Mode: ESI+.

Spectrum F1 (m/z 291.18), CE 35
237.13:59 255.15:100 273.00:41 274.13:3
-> Ion formula probably C14H27O6+. The call may need more than this one scan. Observed at 38.2 min.

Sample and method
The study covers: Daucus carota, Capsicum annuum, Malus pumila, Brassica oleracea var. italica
Instrument: LTQ-FT (Thermo Fisher Scientific)
Run details: isolate: KDRI2022_SE62_KP008; tissue: fruit; organism: Capsicum annuum
Title: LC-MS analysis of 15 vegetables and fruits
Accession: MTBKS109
